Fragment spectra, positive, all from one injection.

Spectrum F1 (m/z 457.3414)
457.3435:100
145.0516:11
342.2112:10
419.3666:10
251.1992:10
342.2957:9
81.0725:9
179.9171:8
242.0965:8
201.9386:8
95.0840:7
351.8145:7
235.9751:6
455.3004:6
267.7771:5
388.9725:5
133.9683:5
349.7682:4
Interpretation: Tentative composition C24H51NaO4P+. Another ion of the same compound would help confirm this. Eluted at 7.1 min.

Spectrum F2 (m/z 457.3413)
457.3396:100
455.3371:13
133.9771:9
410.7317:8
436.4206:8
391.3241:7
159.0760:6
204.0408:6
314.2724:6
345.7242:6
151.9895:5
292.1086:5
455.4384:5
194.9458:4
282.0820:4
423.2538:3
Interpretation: Tentative composition C24H51NaO4P+. Another ion of the same compound would help confirm this. Eluted at 7.2 min.

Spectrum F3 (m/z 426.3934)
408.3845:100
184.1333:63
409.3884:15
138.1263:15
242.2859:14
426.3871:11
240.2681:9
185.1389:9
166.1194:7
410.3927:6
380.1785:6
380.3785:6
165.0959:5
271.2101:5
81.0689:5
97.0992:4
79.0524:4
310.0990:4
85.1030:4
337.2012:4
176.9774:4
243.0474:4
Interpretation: Tentative composition C26H52NO3+. A better scan would help confirm this. (p = 0.78). Eluted at 7.2 min.
Peak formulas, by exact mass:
  m/z 81.0689 C6H9+
  m/z 184.1333 C10H18NO2+
  m/z 240.2681 C16H34N+
  m/z 408.3845 C26H50NO2+

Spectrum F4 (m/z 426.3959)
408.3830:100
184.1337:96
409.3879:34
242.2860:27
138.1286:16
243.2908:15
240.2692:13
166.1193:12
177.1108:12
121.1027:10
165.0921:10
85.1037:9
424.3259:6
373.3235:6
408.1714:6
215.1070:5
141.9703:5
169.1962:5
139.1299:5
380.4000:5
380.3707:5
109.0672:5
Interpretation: Tentative composition C26H52NO3+. A better scan would help confirm this. (p = 0.67). Eluted at 7.2 min.
Peak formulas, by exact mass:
  m/z 138.1286 C9H16N+
  m/z 184.1337 C10H18NO2+
  m/z 240.2692 C16H34N+
  m/z 408.3830 C26H50NO2+

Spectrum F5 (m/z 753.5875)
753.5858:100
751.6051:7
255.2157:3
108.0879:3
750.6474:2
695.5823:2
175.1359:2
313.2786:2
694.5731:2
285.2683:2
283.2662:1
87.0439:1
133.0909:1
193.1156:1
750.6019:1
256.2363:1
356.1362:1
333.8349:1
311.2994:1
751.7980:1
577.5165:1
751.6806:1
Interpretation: Formula: undetermined. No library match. Eluted at 7.4 min.

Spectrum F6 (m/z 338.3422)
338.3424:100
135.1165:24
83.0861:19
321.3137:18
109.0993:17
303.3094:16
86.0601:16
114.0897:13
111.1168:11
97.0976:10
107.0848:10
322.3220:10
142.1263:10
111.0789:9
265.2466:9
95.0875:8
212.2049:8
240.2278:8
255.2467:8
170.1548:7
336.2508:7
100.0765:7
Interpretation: The ion is C22H44NO+. A better scan would help confirm this. Eluted at 7.5 min.

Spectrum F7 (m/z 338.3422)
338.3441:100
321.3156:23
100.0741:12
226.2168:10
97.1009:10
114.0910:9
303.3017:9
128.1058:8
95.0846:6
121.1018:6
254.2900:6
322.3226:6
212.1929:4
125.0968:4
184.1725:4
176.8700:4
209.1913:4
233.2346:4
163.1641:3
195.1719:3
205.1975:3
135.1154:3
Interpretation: Neutral losses: NH3 to 321.3156. Formula: undetermined. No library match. Eluted at 7.5 min.

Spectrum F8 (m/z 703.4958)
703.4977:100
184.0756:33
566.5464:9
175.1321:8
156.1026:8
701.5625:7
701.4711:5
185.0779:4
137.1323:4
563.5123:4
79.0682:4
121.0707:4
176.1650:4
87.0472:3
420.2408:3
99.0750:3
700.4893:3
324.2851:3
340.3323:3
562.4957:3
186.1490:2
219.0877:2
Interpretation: Formula: undetermined. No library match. Eluted at 7.5 min.

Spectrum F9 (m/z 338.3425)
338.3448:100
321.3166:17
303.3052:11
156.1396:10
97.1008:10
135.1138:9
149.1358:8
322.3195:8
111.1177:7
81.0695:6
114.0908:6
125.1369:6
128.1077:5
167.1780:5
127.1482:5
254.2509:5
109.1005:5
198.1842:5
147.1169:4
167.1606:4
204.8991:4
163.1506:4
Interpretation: Neutral losses: NH3 to 321.3166, H2O + NH3 to 303.3052. Formula: undetermined. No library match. Eluted at 7.5 min.

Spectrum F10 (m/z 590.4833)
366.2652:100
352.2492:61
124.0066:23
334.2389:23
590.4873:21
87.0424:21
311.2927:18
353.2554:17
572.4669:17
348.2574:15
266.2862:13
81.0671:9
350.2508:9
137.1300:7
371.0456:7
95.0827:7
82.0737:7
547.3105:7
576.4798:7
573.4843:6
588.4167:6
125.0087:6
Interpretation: [M+H]+ of C33H67NO5S; probably 3-hydroxy-2-(pentadecanoylamino)octadecane-1-sulfonic acid, CCCCCCCCCCCCCCCC(O)C(CS(=O)(=O)O)NC(=O)CCCCCCCCCCCCCC or a near isomer. Class: Fatty Acyls. (p = 0.75). Eluted at 7.5 min.
Chance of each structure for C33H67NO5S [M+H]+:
  CC(C)CCCCCCCCCCCCC(O)C(CS(=O)(=O)O)NC(=O)CCCCCCCCCCCC(C)C 0.09
  2-(hexadecanoylamino)-3-hydroxyheptadecane-1-sulfonic acid, CCCCCCCCCCCCCCCC(=O)NC(CS(=O)(=O)O)C(O)CCCCCCCCCCCCCC 0.04
  3-hydroxy-2-(pentadecanoylamino)octadecane-1-sulfonic acid, CCCCCCCCCCCCCCCC(O)C(CS(=O)(=O)O)NC(=O)CCCCCCCCCCCCCC 0.04
  not listed 0.83
Peak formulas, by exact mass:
  m/z 124.0066 C2H6NO3S+
  m/z 311.2927 C20H39O2+
  m/z 334.2389 C17H36NO3S+
  m/z 348.2574 C18H38NO3S+
  m/z 352.2492 C17H38NO4S+
  m/z 366.2652 C18H40NO4S+
  m/z 572.4669 C33H66NO4S+
  m/z 590.4873 C33H68NO5S+ (precursor)

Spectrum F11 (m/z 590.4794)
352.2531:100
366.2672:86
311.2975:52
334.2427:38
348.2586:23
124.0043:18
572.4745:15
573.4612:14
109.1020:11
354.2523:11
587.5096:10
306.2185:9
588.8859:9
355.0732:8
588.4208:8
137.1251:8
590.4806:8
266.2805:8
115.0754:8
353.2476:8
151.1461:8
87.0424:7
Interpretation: [M+H]+ of C33H67NO5S; probably 3-hydroxy-2-(pentadecanoylamino)octadecane-1-sulfonic acid, CCCCCCCCCCCCCCCC(O)C(CS(=O)(=O)O)NC(=O)CCCCCCCCCCCCCC or a near isomer. Class: Fatty Acyls. A better scan would help confirm this. (p = 0.70). Eluted at 7.5 min.
Peak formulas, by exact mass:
  m/z 109.1020 C8H13+
  m/z 115.0754 C6H11O2+
  m/z 334.2427 C17H36NO3S+
  m/z 352.2531 C17H38NO4S+
  m/z 366.2672 C18H40NO4S+
  m/z 590.4806 C33H68NO5S+ (precursor)

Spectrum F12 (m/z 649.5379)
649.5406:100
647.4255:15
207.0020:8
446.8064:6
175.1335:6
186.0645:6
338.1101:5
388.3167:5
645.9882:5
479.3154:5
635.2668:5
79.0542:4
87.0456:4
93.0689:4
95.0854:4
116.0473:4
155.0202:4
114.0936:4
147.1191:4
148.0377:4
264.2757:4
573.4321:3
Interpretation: Formula: undetermined. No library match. Eluted at 7.6 min.

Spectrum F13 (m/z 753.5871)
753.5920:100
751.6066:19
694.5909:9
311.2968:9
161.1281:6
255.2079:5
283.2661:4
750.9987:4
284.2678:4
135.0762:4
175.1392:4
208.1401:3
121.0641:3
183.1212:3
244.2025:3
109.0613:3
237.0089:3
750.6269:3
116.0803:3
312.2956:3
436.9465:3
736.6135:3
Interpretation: Formula: undetermined. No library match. Eluted at 7.6 min.

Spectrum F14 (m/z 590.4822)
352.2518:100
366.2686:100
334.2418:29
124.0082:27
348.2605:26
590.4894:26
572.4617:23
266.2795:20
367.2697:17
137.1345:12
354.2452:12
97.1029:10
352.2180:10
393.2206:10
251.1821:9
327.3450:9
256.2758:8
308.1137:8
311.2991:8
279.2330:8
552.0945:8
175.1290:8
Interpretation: [M+H]+ of C33H67NO5S; probably 3-hydroxy-2-(pentadecanoylamino)octadecane-1-sulfonic acid, CCCCCCCCCCCCCCCC(O)C(CS(=O)(=O)O)NC(=O)CCCCCCCCCCCCCC or a near isomer. Class: Fatty Acyls. A better scan would help confirm this. (p = 0.70). Eluted at 7.6 min.
Peak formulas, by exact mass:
  m/z 251.1821 C16H27S+
  m/z 279.2330 C18H31O2+
  m/z 334.2418 C17H36NO3S+
  m/z 352.2518 C17H38NO4S+
  m/z 366.2686 C18H40NO4S+

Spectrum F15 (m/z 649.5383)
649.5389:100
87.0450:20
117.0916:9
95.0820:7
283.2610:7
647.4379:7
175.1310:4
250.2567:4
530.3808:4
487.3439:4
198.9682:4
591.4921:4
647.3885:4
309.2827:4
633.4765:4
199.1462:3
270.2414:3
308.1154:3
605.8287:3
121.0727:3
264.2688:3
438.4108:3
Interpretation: Formula: undetermined. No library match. Eluted at 7.6 min.

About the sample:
Instrument: maXis
This injection: run type: blank
Study: AMG 500 09202016
